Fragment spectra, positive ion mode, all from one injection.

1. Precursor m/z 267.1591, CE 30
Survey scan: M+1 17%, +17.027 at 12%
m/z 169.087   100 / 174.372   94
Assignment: The ion is C15H23O4+. This scan alone may not settle the call. tR 17.1 min.

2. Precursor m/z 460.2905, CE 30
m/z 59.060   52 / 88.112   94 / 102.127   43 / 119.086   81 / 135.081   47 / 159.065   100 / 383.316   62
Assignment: Tentative composition C23H42NO8+. This spectrum alone may not be enough to confirm it. Confidence 0.76. The spectrum may be mixed. tR 17.1 min.

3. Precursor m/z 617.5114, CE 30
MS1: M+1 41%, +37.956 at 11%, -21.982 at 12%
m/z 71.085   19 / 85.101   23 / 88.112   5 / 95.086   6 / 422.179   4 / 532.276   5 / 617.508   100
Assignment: Tentative composition C37H70NaO5+. tR 17.1 min.

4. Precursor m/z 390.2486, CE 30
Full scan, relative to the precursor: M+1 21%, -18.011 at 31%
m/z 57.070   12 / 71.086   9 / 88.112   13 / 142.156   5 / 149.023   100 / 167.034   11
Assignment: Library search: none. No formula scored well. Low-mass fragments fit 88.112 C5H14N+, 71.086 C5H11+, 57.070 C4H9+. tR 17.1 min.

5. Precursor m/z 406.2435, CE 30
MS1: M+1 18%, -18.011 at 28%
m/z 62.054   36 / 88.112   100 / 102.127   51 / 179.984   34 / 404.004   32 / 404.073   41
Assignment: Tentative composition C19H36NO8+. This scan alone may not settle the call. Confidence 0.75. tR 17.1 min.

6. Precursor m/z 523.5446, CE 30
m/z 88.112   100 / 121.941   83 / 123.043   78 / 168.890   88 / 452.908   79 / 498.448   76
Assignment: Tentative composition C35H71O2+. This scan alone may not settle the call. Some main peaks are unassigned, so the spectrum may be mixed. The spectrum may be mixed. tR 17.1 min.

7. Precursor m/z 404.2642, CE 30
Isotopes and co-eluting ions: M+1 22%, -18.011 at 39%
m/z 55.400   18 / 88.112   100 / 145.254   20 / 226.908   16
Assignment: Tentative composition C20H38NO7+. This scan alone may not settle the call. Confidence 0.81. tR 17.1 min.

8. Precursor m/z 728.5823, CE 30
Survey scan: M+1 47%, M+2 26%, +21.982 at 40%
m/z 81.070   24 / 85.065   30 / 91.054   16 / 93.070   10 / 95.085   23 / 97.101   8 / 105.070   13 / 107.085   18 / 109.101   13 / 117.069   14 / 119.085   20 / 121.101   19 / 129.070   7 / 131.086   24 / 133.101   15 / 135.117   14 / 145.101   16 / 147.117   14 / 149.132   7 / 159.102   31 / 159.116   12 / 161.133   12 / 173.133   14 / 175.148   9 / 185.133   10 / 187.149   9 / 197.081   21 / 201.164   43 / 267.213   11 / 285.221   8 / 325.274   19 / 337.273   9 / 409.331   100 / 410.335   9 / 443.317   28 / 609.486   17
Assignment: Tentative composition C45H78NO6+. tR 17.1 min.

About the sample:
Sample origin: Caenorhabditis elegans
Acquired on: Thermo Orbitrap ID-X Tribrid
Time: day 1 adult
Genotype: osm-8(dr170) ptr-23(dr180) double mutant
Method: positive mode lipidomics, C18
Medium: NGM plates with OP50, 51 mM NaCl
Material: whole worms (day 1 adults)
Sample: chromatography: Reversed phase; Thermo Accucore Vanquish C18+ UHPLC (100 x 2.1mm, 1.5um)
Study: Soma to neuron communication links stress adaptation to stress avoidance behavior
